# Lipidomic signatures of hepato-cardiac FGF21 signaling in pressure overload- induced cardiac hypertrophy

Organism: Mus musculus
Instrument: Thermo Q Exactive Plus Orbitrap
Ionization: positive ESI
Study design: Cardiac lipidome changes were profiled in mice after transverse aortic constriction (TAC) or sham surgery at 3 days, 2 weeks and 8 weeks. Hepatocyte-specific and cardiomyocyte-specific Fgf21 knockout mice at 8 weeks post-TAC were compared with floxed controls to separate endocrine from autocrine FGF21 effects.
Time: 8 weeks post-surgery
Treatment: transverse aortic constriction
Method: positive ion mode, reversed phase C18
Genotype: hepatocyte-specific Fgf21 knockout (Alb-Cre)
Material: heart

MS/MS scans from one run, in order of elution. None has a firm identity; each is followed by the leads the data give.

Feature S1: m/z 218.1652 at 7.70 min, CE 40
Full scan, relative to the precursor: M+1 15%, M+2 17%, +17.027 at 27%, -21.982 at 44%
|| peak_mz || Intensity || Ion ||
|| 120.081 || 150 ||  ||
|| 134.097 || 943 ||  ||
|| 135.104 || 241 ||  ||
|| 146.084 || 25 ||  ||
|| 146.097 || 26 ||  ||
|| 147.092 || 136 || C9H11N2+ (C4H9N lost) ||
|| 159.091 || 21 ||  ||
|| 160.099 || 25 ||  ||
|| 161.107 || 648 || C10H13N2+ (C3H7N lost) ||
|| 162.115 || 341 || C10H14N2+• ||
|| 175.124 || 25 ||  ||
|| 176.107 || 113 ||  ||
|| 201.145 || 30 ||  ||
|| 203.142 || 24 ||  ||
|| 218.165 || 999 || precursor ||
Interpretation: Ion formula probably C13H20N3+.

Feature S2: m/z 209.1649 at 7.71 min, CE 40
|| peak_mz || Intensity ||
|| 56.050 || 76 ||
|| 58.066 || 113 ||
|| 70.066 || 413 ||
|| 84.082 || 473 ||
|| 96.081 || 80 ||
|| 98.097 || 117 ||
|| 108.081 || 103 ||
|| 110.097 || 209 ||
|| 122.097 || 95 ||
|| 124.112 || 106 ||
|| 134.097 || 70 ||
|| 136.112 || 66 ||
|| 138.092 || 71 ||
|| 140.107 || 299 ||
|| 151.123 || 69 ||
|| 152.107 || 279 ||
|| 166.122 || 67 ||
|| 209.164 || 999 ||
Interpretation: Small ions: 124.112 C8H14N+, 110.097 C7H12N+, 108.081 C7H10N+, 98.097 C6H12N+, 96.081 C6H10N+, 84.082 C5H10N+, 70.066 C4H8N+. Possible markers: 84.082 (lysine or pipecolate immonium), 70.066 (proline immonium). Formula: undetermined. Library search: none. The spectrum may be mixed.

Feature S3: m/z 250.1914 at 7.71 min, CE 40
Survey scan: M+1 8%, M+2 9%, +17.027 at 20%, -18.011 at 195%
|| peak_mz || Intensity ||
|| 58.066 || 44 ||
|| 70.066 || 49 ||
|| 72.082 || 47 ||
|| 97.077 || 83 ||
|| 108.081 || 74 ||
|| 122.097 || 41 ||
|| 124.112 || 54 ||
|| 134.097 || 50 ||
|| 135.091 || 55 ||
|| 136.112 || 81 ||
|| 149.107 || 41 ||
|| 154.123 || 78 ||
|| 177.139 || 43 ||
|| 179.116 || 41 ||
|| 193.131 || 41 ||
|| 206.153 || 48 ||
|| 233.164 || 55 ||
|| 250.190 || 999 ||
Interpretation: Small ions: 136.112 C9H14N+, 124.112 C8H14N+, 108.081 C7H10N+, 97.077 C5H9N2+, 72.082 C4H10N+, 70.066 C4H8N+. Possible markers: 70.066 (proline immonium). Formula: undetermined. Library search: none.

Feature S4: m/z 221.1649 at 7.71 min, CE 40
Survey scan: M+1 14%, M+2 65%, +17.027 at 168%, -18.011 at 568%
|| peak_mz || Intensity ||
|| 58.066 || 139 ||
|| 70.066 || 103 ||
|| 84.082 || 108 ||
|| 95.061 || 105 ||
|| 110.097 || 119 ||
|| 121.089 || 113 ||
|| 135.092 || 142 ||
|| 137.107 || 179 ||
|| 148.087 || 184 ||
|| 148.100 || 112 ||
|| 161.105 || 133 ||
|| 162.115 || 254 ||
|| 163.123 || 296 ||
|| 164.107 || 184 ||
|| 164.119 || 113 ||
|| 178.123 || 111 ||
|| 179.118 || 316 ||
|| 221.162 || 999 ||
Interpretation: Precursor loses C3H6 to 179.118. Small ions: 164.119 C9H14N3+, 110.097 C7H12N+, 95.061 C5H7N2+, 84.082 C5H10N+, 70.066 C4H8N+. Possible markers: 84.082 (lysine or pipecolate immonium), 70.066 (proline immonium). Formula: undetermined. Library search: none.

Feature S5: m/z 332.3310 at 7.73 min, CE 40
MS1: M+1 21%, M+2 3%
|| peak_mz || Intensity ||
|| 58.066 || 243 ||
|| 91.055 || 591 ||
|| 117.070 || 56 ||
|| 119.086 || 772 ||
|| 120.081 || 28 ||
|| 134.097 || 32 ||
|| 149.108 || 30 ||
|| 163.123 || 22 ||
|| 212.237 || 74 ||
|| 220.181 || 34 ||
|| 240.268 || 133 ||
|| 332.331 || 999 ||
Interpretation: Small ions: 119.086 C9H11+, 117.070 C9H9+, 91.055 C7H7+. Possible markers: 91.055 (benzyl or tropylium). Formula: undetermined. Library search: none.

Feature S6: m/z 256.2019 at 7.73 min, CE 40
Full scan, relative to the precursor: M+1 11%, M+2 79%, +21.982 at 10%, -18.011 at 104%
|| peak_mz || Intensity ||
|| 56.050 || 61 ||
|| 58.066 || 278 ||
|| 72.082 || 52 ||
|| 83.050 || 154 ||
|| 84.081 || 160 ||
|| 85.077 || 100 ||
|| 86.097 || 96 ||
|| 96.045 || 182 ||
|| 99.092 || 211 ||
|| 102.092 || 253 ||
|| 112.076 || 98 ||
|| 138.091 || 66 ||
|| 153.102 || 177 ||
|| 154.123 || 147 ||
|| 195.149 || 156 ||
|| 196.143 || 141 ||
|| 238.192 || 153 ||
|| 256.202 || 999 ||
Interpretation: Precursor loses H2O to 238.192. Small ions: 112.076 C6H10NO+, 102.092 C5H12NO+, 99.092 C5H11N2+, 96.045 C5H6NO+, 86.097 C5H12N+, 85.077 C4H9N2+, 84.081 C5H10N+, 83.050 C5H7O+, 72.082 C4H10N+. Possible markers: 86.097 (leucine or isoleucine immonium), 84.081 (lysine or pipecolate immonium). Formula: undetermined. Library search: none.

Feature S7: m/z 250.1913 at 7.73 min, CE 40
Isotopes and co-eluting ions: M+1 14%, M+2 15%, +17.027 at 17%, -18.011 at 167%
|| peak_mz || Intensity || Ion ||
|| 58.066 || 470 || C3H8N+ (C11H16N2O lost) ||
|| 70.066 || 340 || C4H8N+ (C10H16N2O lost) ||
|| 72.082 || 338 || C4H10N+ (C10H14N2O lost) ||
|| 84.081 || 221 || C5H10N+ (C9H14N2O lost) ||
|| 85.077 || 275 || C4H9N2+ (C10H15NO lost) ||
|| 97.065 || 999 || C6H9O+ (C8H15N3 lost) ||
|| 108.081 || 489 || C7H10N+ (C7H14N2O lost) ||
|| 109.077 || 400 || C6H9N2+ (C8H15NO lost) ||
|| 113.108 || 224 || C6H13N2+ (C8H11NO lost) ||
|| 125.108 || 456 || C7H13N2+ (C7H11NO lost) ||
|| 134.097 || 281 ||  ||
|| 137.107 || 273 || C8H13N2+ (C6H11NO lost) ||
|| 149.107 || 232 || C9H13N2+ (C5H11NO lost) ||
|| 151.123 || 464 || C9H15N2+ (C5H9NO lost) ||
|| 156.066 || 986 ||  ||
|| 178.134 || 366 || C10H16N3+ (C4H8O lost) ||
|| 181.145 || 692 ||  ||
|| 195.147 || 361 ||  ||
Interpretation: Ion formula probably C14H24N3O+. This ion alone may not settle the call.

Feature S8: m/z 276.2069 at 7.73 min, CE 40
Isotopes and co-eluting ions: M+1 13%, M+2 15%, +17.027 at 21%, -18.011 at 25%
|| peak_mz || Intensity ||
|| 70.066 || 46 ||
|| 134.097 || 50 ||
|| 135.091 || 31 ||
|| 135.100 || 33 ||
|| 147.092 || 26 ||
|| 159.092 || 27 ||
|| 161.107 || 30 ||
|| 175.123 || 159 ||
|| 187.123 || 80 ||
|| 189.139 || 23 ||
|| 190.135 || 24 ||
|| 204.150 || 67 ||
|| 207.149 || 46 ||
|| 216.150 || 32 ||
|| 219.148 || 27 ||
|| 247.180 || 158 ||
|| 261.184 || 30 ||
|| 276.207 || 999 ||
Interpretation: Small ions: 70.066 C4H8N+. Possible markers: 70.066 (proline immonium). Formula: undetermined. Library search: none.

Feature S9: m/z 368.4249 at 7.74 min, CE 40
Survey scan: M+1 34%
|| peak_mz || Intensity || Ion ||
|| 57.071 || 34 || C4H9+ ||
|| 58.066 || 19 || C3H8N+ ||
|| 60.082 || 171 || C3H10N+ ||
|| 71.086 || 15 || C5H11+ ||
|| 85.102 || 7 || C6H13+ ||
|| 368.425 || 999 || precursor ||
Interpretation: Likely docosyl(trimethyl)azanium, CCCCCCCCCCCCCCCCCCCCCC[N+](C)(C)C or a close isomer (C25H54N, [M]+). Likely class: Organonitrogen compounds.
Candidates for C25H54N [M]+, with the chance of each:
docosyl(trimethyl)azanium, CCCCCCCCCCCCCCCCCCCCCC[N+](C)(C)C: 0.78
other: 0.22

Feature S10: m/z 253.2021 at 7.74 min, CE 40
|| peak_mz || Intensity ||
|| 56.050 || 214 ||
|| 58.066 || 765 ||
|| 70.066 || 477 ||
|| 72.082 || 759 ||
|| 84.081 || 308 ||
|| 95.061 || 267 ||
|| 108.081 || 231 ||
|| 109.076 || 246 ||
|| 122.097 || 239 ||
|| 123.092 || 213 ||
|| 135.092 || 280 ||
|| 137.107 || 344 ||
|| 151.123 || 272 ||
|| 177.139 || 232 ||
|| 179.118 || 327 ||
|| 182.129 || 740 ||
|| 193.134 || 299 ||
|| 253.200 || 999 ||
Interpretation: Small ions: 123.092 C7H11N2+, 109.076 C6H9N2+, 108.081 C7H10N+, 95.061 C5H7N2+, 84.081 C5H10N+, 72.082 C4H10N+, 70.066 C4H8N+. Possible markers: 84.081 (lysine or pipecolate immonium), 70.066 (proline immonium). Formula: undetermined. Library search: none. The spectrum may be mixed.

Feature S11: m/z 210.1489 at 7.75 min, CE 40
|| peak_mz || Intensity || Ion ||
|| 55.055 || 73 || C4H7+ (C8H13NO2 lost) ||
|| 56.051 || 215 || C3H6N+ (C9H14O2 lost) ||
|| 58.066 || 492 || C3H8N+ (C9H12O2 lost) ||
|| 70.066 || 97 || C4H8N+ (C8H12O2 lost) ||
|| 81.058 || 69 ||  ||
|| 84.082 || 305 || C5H10N+ (C7H10O2 lost) ||
|| 96.081 || 384 || C6H10N+ (C6H10O2 lost) ||
|| 98.097 || 197 || C6H12N+ (C6H8O2 lost) ||
|| 110.097 || 67 || C7H12N+ (C5H8O2 lost) ||
|| 125.108 || 57 ||  ||
|| 126.092 || 66 || C7H12NO+ (C5H8O lost) ||
|| 138.128 || 388 || C9H16N+ (C3H4O2 lost) ||
|| 139.123 || 86 ||  ||
|| 141.139 || 57 ||  ||
|| 150.092 || 237 || C9H12NO+ (C3H8O lost) ||
|| 153.139 || 999 ||  ||
|| 167.155 || 107 ||  ||
|| 210.148 || 142 || precursor ||
Interpretation: Ion formula probably C12H20NO2+. This spectrum alone may not be enough to confirm it. The spectrum may be mixed.

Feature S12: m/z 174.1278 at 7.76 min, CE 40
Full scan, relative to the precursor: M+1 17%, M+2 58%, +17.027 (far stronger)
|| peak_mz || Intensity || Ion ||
|| 58.066 || 338 || C3H8N+ (C9H8 lost) ||
|| 70.066 || 45 || C4H8N+ (C8H8 lost) ||
|| 85.066 || 108 ||  ||
|| 98.097 || 85 || C6H12N+ (C6H4 lost) ||
|| 110.097 || 182 || C7H12N+ (C5H4 lost) ||
|| 111.081 || 41 ||  ||
|| 114.092 || 53 ||  ||
|| 128.107 || 239 ||  ||
|| 132.081 || 39 ||  ||
|| 138.092 || 94 ||  ||
|| 144.081 || 174 || C10H10N+ (C2H6 lost) ||
|| 145.089 || 61 ||  ||
|| 146.118 || 138 ||  ||
|| 156.102 || 225 ||  ||
|| 156.138 || 297 ||  ||
|| 158.097 || 191 || C11H12N+ (CH4 lost) ||
|| 159.104 || 999 || C11H13N+• ||
|| 174.128 || 814 || precursor ||
Interpretation: Ion C12H16N+, likely [M+H]+ of C12H15N; structure open.
Candidates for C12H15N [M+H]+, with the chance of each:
2,3,3,5-tetramethylindole, CC1=Nc2ccc(C)cc2C1(C)C: 0.10
other: 0.90

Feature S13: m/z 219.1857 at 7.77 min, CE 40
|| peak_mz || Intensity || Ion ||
|| 58.066 || 32 ||  ||
|| 84.081 || 28 ||  ||
|| 107.074 || 25 ||  ||
|| 120.081 || 33 ||  ||
|| 134.097 || 91 ||  ||
|| 135.091 || 31 ||  ||
|| 135.100 || 60 ||  ||
|| 147.092 || 70 || C9H11N2+ (C5H12 lost) ||
|| 147.104 || 27 ||  ||
|| 148.112 || 28 ||  ||
|| 160.112 || 33 ||  ||
|| 161.107 || 56 || C10H13N2+ (C4H10 lost) ||
|| 162.092 || 47 ||  ||
|| 162.128 || 999 || C11H16N+ (C3H7N lost) ||
|| 174.127 || 24 ||  ||
|| 191.154 || 64 ||  ||
|| 202.160 || 29 ||  ||
|| 219.186 || 400 || precursor ||
Interpretation: Ion formula probably C14H23N2+. This spectrum alone may not be enough to confirm it. The spectrum may be mixed.

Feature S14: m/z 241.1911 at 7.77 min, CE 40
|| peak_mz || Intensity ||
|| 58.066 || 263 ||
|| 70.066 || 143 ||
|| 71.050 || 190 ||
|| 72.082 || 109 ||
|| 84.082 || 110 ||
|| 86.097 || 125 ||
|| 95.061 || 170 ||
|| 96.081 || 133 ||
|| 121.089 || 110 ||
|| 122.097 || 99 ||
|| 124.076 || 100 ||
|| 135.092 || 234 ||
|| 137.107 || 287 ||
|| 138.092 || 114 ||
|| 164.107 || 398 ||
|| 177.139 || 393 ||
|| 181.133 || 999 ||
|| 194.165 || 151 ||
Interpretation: Small ions: 96.081 C6H10N+, 95.061 C5H7N2+, 86.097 C5H12N+, 84.082 C5H10N+, 72.082 C4H10N+, 71.050 C4H7O+, 70.066 C4H8N+. Formula: undetermined. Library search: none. The spectrum may be mixed.

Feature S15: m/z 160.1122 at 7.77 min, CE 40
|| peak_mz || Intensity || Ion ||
|| 58.066 || 239 || C3H8N+ (C8H6 lost) ||
|| 84.081 || 568 || C5H10N+ (C6H4 lost) ||
|| 99.081 || 25 ||  ||
|| 100.076 || 49 ||  ||
|| 117.058 || 51 ||  ||
|| 124.112 || 44 ||  ||
|| 131.073 || 44 ||  ||
|| 132.081 || 49 || C9H10N+ (C2H4 lost) ||
|| 142.123 || 999 ||  ||
|| 144.081 || 130 || C10H10N+ (CH4 lost) ||
|| 145.089 || 331 || C10H11N+• ||
|| 158.096 || 26 ||  ||
|| 160.112 || 645 || precursor ||
Interpretation: Ion C11H14N+, likely [M+H]+ of C11H13N; structure open. The spectrum may be mixed.
